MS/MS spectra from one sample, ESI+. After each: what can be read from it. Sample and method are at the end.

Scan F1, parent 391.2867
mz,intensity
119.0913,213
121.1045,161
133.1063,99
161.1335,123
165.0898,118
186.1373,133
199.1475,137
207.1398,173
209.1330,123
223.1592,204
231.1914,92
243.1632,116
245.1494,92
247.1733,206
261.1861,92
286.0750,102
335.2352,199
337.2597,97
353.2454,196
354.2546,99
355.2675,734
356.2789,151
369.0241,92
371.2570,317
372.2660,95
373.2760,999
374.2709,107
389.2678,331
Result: Best ion formula, uncertain: C24H39O4+. Retention 4.0 min.

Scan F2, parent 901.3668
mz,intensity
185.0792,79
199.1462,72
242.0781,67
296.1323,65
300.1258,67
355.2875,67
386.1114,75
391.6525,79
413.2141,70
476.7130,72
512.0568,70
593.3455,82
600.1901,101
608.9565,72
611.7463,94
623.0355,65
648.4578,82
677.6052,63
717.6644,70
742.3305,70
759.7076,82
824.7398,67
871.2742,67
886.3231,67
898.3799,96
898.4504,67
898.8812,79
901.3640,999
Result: Best ion formula, uncertain: C48H54N4NaO12+. This ion alone may not settle the call. Retention 3.8 min.

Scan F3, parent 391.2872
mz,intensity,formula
119.0837,51,C9H11+
147.1194,106,
148.1164,53,
159.1160,48,C12H15+
161.1357,55,
167.1106,79,
175.1467,103,C13H19+
193.1199,58,
207.1136,57,
207.1469,78,
213.1597,49,
231.1717,49,C16H23O+ (loss of C8H16O3)
245.1483,78,
247.1733,150,
261.1878,94,C17H25O2+ (loss of C7H14O2)
335.2413,60,
337.2573,63,
353.2502,254,
355.2621,509,C24H35O2+ (loss of 2 H2O)
356.2734,188,
370.0100,54,
371.2604,131,
372.2577,116,
373.2733,999,C24H37O3+ (loss of H2O)
373.9654,54,
374.2760,274,
375.2794,49,
389.2682,511,
Result: Tentatively cholic acid, CC(CCC(=O)O)C1CCC2C3C(O)CC4CC(O)CCC4(C)C3CC(O)C12C or a related isomer (C24H40O5, [M+H-H2O]+). Class: Steroids and steroid derivatives. Retention 4.0 min.
Ranked candidates: 3beta-Hydroxy-11-oxo-5beta-cholan-24-oic Acid, CC(CCC(=O)O)C1CCC2C3CCC4CC(O)CCC4(C)C3C(=O)CC12C as [M+H]+: 0.06; cholic acid, CC(CCC(=O)O)C1CCC2C3C(O)CC4CC(O)CCC4(C)C3CC(O)C12C as [M+H-H2O]+: 0.04; 3a,7k-chenodeoxy-cholic-acid, CC(CCC(=O)O)C1CCC2C3C(=O)CC4CC(O)CCC4(C)C3CCC12C as [M+H]+: 0.04; not listed: 0.86

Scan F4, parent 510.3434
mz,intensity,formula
80.0606,118,
89.0662,100,
119.0907,104,
120.0706,247,
124.0786,78,
131.0885,110,
147.1232,94,
173.1382,78,
177.1155,138,
211.1496,100,C16H19+
213.1768,114,
225.1689,78,
227.1458,136,C16H19O+
241.2002,76,
309.1093,82,
322.1202,86,
337.2535,600,
338.2575,88,
456.3109,999,C28H42NO4+ (loss of 3 H2O)
457.3145,255,
457.4010,78,
474.3222,937,C28H44NO5+ (loss of 2 H2O)
475.2769,98,
475.3170,205,
476.3296,158,
492.3372,407,C28H46NO6+ (loss of H2O)
493.3305,120,
510.3432,251,C28H48NO7+ (precursor)
Result: [M+H]+ of C28H47NO7; probably Thr-CA, CC(O)C(NC(=O)CCC(C)C1CCC2C3C(O)CC4CC(O)CCC4(C)C3CC(O)C12C)C(=O)O or a near isomer. Class: Steroids and steroid derivatives. Retention 4.1 min.

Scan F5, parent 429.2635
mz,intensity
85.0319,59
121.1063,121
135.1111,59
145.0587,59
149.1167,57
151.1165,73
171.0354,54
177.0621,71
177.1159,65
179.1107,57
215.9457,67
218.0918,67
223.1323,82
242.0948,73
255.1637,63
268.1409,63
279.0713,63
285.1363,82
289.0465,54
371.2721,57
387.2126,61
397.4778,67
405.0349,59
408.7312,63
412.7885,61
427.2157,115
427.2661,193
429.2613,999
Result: Ion formula C24H38NaO5+; adduct and structure open. This ion alone may not settle the call. Retention 4.0 min.

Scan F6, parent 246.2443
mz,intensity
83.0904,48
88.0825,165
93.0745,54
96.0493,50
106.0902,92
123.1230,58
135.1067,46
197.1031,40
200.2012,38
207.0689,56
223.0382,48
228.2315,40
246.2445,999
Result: Best ion formula, uncertain: C14H32NO2+. This scan alone may not settle the call. Retention 4.0 min.

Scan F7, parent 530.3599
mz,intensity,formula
87.0497,63,
89.0640,248,
102.0737,179,
110.0765,105,
124.0873,156,C6H10N3+
133.0900,344,
137.0681,157,
144.0821,128,C10H10N+
146.0977,60,C10H12N+
155.1022,115,
156.0798,192,C11H10N+
166.0921,90,
177.1175,121,
188.1060,121,C12H14NO+
210.1194,155,
232.1339,75,C14H18NO2+
254.1391,69,C13H20NO4+
276.1537,93,C11H22N3O5+
494.3347,80,C30H44N3O3+ (loss of 2 H2O)
507.2770,71,
512.3458,207,C30H46N3O4+ (loss of H2O)
513.3082,60,
513.3581,107,
514.3517,61,
528.3095,101,
528.4894,118,
528.6982,99,
530.3569,999,C30H48N3O5+ (precursor)
Result: Best ion formula, uncertain: C30H48N3O5+. This scan alone may not settle the call. Retention 4.1 min.

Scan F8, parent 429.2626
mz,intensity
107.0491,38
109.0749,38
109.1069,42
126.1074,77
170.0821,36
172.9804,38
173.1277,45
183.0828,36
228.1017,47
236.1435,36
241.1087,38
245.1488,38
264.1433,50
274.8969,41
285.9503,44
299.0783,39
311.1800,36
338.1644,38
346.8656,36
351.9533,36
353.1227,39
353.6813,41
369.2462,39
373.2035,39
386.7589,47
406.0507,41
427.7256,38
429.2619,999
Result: Ion formula C24H38NaO5+; adduct and structure open. This ion alone may not settle the call. Retention 4.0 min.

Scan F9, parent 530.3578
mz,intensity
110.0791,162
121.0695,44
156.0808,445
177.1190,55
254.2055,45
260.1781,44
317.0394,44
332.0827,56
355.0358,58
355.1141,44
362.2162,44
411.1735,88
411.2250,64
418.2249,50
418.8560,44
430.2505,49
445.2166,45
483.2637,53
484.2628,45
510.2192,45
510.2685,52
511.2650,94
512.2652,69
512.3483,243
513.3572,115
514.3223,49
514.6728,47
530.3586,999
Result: Ion formula C30H48N3O5+; adduct and structure open. This scan alone may not settle the call. Retention 4.0 min.

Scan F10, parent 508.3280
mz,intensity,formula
120.0702,246,
133.0870,138,
173.1267,151,
177.0945,121,
210.1353,114,C8H20NO5+
219.0997,118,C13H15O3+
227.1464,229,
241.1597,178,C17H21O+
250.9472,108,
253.0696,111,C12H13O6+
267.0842,111,C13H15O6+
303.1236,108,
327.3283,124,
333.1935,124,
336.2361,118,C16H34NO6+ (loss of C12H12O)
354.2918,108,
355.2678,192,
376.1533,108,
413.2609,145,
429.1866,114,
435.0967,108,
454.2983,232,C28H40NO4+ (loss of 3 H2O)
472.3069,363,C28H42NO5+ (loss of 2 H2O)
475.4382,108,
490.3149,999,C28H44NO6+ (loss of H2O)
491.3178,336,
498.6038,118,
508.3322,118,C28H46NO7+ (precursor)
Result: Best ion formula, uncertain: C28H46NO7+. Retention 3.8 min.

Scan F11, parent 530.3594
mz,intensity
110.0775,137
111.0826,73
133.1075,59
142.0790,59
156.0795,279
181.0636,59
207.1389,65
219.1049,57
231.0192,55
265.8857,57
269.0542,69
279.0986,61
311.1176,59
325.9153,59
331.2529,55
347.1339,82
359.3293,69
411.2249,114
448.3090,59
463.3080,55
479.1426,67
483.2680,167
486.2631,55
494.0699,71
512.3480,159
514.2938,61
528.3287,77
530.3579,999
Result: Ion formula C30H48N3O5+; adduct and structure open. This scan alone may not settle the call. Retention 4.0 min.

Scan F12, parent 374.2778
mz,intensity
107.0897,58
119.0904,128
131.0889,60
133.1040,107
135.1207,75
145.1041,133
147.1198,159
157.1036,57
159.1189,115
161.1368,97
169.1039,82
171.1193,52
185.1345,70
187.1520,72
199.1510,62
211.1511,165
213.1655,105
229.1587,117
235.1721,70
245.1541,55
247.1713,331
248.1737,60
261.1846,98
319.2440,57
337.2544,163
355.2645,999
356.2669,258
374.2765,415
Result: Candidate ion formulas, none certain: C22H36N3O2+, score 0.25. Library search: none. Retention 4.2 min.

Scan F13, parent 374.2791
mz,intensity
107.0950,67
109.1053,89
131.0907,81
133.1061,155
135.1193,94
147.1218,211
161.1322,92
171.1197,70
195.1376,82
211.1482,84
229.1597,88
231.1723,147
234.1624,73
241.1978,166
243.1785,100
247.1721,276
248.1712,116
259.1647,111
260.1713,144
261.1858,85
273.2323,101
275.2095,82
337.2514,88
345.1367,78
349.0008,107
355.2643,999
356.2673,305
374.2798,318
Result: Candidate ion formulas, none certain: C22H36N3O2+, score 0.57. Top candidate: [M+H]+ of C22H35N3O2. Assuming C22H36N3O2+: assigned ions: 275.2095 C17H27N2O+, 273.2323 C18H29N2+, 261.1858 C17H25O2+, 247.1721 C16H23O2+, 241.1978 C18H25+, 234.1624 C13H20N3O+, 231.1723 C16H23O+, 229.1597 C16H21O+, 211.1482 C16H19+, 195.1376 C12H19O2+, 161.1322 C12H17+. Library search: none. Retention 4.0 min.

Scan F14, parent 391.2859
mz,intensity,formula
105.0747,64,
119.0892,124,
133.1037,87,
135.1209,39,
145.1030,50,C11H13+
147.1219,163,
161.1361,211,
175.1525,72,
189.1330,40,
199.1497,51,C15H19+ (loss of C9H20O4)
201.1670,39,
207.1425,126,
211.1491,53,C16H19+ (loss of C8H20O4)
213.1655,80,C16H21+ (loss of C8H18O4)
215.1866,42,
229.1613,42,C16H21O+ (loss of C8H18O3)
231.1770,42,C16H23O+ (loss of C8H16O3)
235.1741,42,
245.1521,51,C16H21O2+ (loss of C8H18O2)
247.1702,71,C16H23O2+ (loss of C8H16O2)
261.1859,70,C17H25O2+ (loss of C7H14O2)
337.2529,208,C24H33O+ (loss of 3 H2O)
338.2581,40,
355.2640,999,C24H35O2+ (loss of 2 H2O)
356.2683,197,
373.2747,739,C24H37O3+ (loss of H2O)
374.2797,167,
391.2893,86,
Result: Ion formula C24H39O4+; adduct and structure open. This scan alone may not settle the call. Retention 4.2 min.

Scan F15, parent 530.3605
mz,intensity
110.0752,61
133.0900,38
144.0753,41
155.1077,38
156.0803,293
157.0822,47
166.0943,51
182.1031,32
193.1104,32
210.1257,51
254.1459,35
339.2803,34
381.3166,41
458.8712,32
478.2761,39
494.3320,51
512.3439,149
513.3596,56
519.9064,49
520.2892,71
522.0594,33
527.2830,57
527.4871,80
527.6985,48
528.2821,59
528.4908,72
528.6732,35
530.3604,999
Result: Best ion formula, uncertain: C30H48N3O5+. Retention 4.1 min.

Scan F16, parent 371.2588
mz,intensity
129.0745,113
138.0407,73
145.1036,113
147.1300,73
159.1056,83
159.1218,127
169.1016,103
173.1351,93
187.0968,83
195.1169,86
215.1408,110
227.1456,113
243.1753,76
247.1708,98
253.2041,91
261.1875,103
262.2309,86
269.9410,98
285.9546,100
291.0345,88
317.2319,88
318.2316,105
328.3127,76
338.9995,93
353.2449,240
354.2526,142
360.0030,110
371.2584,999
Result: Best ion formula, uncertain: C24H35O3+. Possibly formed in the source. Retention 4.0 min.

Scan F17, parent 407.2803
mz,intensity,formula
107.0901,61,
119.0884,46,
145.1032,60,
147.1210,85,
157.1042,122,
161.1350,81,
169.1046,73,
185.1339,60,C14H17+
199.1512,68,
213.1674,158,
227.1454,49,
231.1740,63,C16H23O+ (loss of C8H16O4)
245.1576,61,
271.1691,51,
273.1672,41,C14H25O5+ (loss of C10H14)
307.2425,136,C23H31+ (loss of CH8O5)
309.2609,43,C23H33+ (loss of CH6O5)
325.2143,54,C22H29O2+ (loss of C2H10O3)
325.2516,258,C23H33O+ (loss of CH6O4)
335.2393,105,C24H31O+ (loss of H8O4)
353.2497,374,C24H33O2+ (loss of 3 H2O)
354.2538,117,
371.2573,999,C24H35O3+ (loss of 2 H2O)
372.2610,230,
373.2691,65,
389.2707,925,C24H37O4+ (loss of H2O)
390.2687,214,
407.2807,421,C24H39O5+ (precursor)
Result: [M+H]+ of C24H38O5; probably 3-alpha-7-beta-12-keto, CC(CCC(=O)O)C1CCC2C3C(O)CC4CC(O)CCC4(C)C3CC(=O)C12C or a near isomer. Class: Steroids and steroid derivatives. Retention 4.0 min.
Ranked candidates for C24H38O5 [M+H]+: 3-alpha-7-beta-12-keto, CC(CCC(=O)O)C1CCC2C3C(O)CC4CC(O)CCC4(C)C3CC(=O)C12C: 0.24; CC(CCC(=O)O)C1CCC2C3C(=O)CC4CC(O)CCC4(C)C3C(O)CC12C: 0.09; 3alpha,12beta-Dihydroxy-11-oxo-5beta-cholan-24-oic Acid, CC(CCC(=O)O)C1CCC2C3CCC4CC(O)CCC4(C)C3C(=O)C(O)C12C: 0.08; CC(CCC(=O)O)C1CC(=O)C2C3CCC4CC(O)CCC4(C)C3CC(O)C12C: 0.03; not listed: 0.56

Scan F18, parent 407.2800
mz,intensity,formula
119.0902,86,
135.1194,71,
147.1165,107,C11H15+
171.1153,77,C13H15+
185.1323,63,C14H17+
197.1334,88,C15H17+
199.1535,122,
209.1366,88,C9H21O5+ (loss of C15H18)
211.1516,61,
213.1666,163,
214.1773,53,
231.1762,61,C16H23O+ (loss of C8H16O4)
241.1671,60,
245.1528,120,C16H21O2+ (loss of C8H18O3)
297.2010,60,
307.2429,188,C23H31+ (loss of CH8O5)
325.2518,477,C23H33O+ (loss of CH6O4)
326.2577,71,
335.2363,170,C24H31O+ (loss of H8O4)
343.2643,122,C23H35O2+ (loss of CH2O2 + H2O)
353.2474,676,C24H33O2+ (loss of 3 H2O)
354.2466,120,
371.2582,979,C24H35O3+ (loss of 2 H2O)
372.2664,265,
389.2682,999,C24H37O4+ (loss of H2O)
390.2712,255,
391.2723,64,
407.2804,476,C24H39O5+ (precursor)
Result: [M+H]+ of C24H38O5; probably 3-alpha-7-beta-12-keto, CC(CCC(=O)O)C1CCC2C3C(O)CC4CC(O)CCC4(C)C3CC(=O)C12C or a near isomer. Class: Steroids and steroid derivatives. Retention 4.0 min.
Ranked candidates for C24H38O5 [M+H]+: 3-alpha-7-beta-12-keto, CC(CCC(=O)O)C1CCC2C3C(O)CC4CC(O)CCC4(C)C3CC(=O)C12C: 0.25; CC(CCC(=O)O)C1CCC2C3C(=O)CC4CC(O)CCC4(C)C3C(O)CC12C: 0.09; 3alpha,12beta-Dihydroxy-11-oxo-5beta-cholan-24-oic Acid, CC(CCC(=O)O)C1CCC2C3CCC4CC(O)CCC4(C)C3C(=O)C(O)C12C: 0.08; CC(CCC(=O)O)C1CC(=O)C2C3CCC4CC(O)CCC4(C)C3CC(O)C12C: 0.03; not listed: 0.55

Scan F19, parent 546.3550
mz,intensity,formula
113.9934,20,
156.0792,209,C11H10N+
176.0348,19,C9H6NO3+
177.0543,20,C10H9O3+
185.1319,23,C14H17+
212.1604,23,
232.1315,18,
263.1475,20,C12H23O6+
285.7289,21,
295.1996,18,
309.2237,20,
337.2551,66,
372.2811,18,
373.0975,20,
427.4036,31,
430.3211,23,
464.5402,20,
479.0893,18,
492.3190,87,C30H42N3O3+ (loss of 3 H2O)
493.3317,29,C27H45N2O6+ (loss of C3H3N)
494.3145,18,
510.2883,19,
510.3316,96,C30H44N3O4+ (loss of 2 H2O)
528.3387,38,C30H46N3O5+ (loss of H2O)
529.3400,41,
530.3482,21,
543.2976,46,
546.3535,999,C30H48N3O6+ (precursor)
Result: Tentatively His-CA, CC(CCC(=O)NC(Cc1cnc[nH]1)C(=O)O)C1CCC2C3C(O)CC4CC(O)CCC4(C)C3CC(O)C12C or a related isomer (C30H47N3O6, [M+H]+). Class: Steroids and steroid derivatives. Retention 3.7 min.
Ranked candidates for C30H47N3O6 [M+H]+: His-CA, CC(CCC(=O)NC(Cc1cnc[nH]1)C(=O)O)C1CCC2C3C(O)CC4CC(O)CCC4(C)C3CC(O)C12C: 0.20; CC(CCC(=O)c1ncc(CC(N)C(=O)O)[nH]1)C1CCC2C3C(O)CC4CC(O)CCC4(C)C3CC(O)C12C: 0.15; not listed: 0.65

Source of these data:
Species: Homo sapiens
Mass spectrometer: impact
Preparation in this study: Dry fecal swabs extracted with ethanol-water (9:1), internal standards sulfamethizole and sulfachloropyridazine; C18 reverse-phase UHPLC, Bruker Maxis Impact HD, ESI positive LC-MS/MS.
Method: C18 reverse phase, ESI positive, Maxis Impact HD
Material: feces
Time: day 6
Clinical group: healthy
Extract: ethanol-water (9:1)
Dataset: Malawi Legume Study
